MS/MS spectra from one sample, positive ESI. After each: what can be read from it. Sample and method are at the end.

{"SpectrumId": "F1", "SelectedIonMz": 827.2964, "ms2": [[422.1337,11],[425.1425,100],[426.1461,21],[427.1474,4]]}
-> Best ion formula, uncertain: C36H52NaO20+. Another ion of the same compound would help confirm this. RT 179 s.
Peaks:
  425.1425: C20H25O10+

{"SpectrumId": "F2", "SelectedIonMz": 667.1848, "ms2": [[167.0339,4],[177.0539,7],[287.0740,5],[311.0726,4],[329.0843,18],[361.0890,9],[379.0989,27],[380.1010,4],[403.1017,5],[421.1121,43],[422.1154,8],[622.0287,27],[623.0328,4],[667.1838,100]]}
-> [M+Na]+ of C28H36O17; a weak lead is COc1cc(C=CC(=O)OC2C(O)C(CO)OC2(COC(C)=O)OC2OC(COC(C)=O)C(O)C(O)C2OC(C)=O)ccc1O or something close to it. Class: Carboxylic acids and derivatives. RT 256 s.
Peaks:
  167.0339: C8H7O4+
  177.0539: C10H9O3+
  311.0726: C12H16NaO8+
  379.0989: C16H20NaO9+
  403.1017: C20H19O9+
  421.1121: C20H21O10+
  667.1838: C28H36NaO17+ (precursor)

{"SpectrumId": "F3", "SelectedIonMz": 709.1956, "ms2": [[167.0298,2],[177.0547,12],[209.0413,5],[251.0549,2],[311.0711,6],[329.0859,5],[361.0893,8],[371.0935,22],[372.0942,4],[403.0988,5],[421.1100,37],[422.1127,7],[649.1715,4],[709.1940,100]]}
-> [M+Na]+ of C30H38O18; a weak lead is COc1cc(C=CC(=O)OC2C(O)C(CO)OC2(COC(C)=O)OC2OC(COC(C)=O)C(O)C(OC(C)=O)C2OC(C)=O)ccc1O or something close to it. Class: Carboxylic acids and derivatives. RT 282 s.
Candidates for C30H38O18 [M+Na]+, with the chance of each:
  COc1cc(C=CC(=O)OC2C(O)C(CO)OC2(COC(C)=O)OC2OC(COC(C)=O)C(O)C(OC(C)=O)C2OC(C)=O)ccc1O (0.20)
  COc1cc(C=CC(=O)OCC2OC(COC(C)=O)(OC3OC(COC(C)=O)C(OC(C)=O)C(O)C3OC(C)=O)C(O)C2O)ccc1O (0.13)
  COc1cc(C=CC(=O)OC2C(O)C(CO)OC2(COC(C)=O)OC2OC(COC(C)=O)C(OC(C)=O)C(O)C2OC(C)=O)ccc1O (in silico) (0.05)
  COc1cc(C=CC(=O)OC2C(O)C(CO)OC2(COC(C)=O)OC2OC(COC(C)=O)C(OC(C)=O)C(OC(C)=O)C2O)ccc1O (in silico) (0.04)
  not listed (0.58)
Peaks:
  177.0547: C10H9O3+
  209.0413: C8H10NaO5+
  251.0549: C12H11O6+
  329.0859: C14H17O9+
  371.0935: C14H20NaO10+
  403.0988: C18H20NaO9+
  649.1715: C28H34NaO16+ loss of C2H4O2
  709.1940: C30H38NaO18+ (precursor)

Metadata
Source given for the study: food metagenome
Mass spectrometer: maXis
Method: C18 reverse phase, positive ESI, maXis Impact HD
Material: food
Extract: ethanol-water
Data set: GFOP - Food - Plate1-26;28
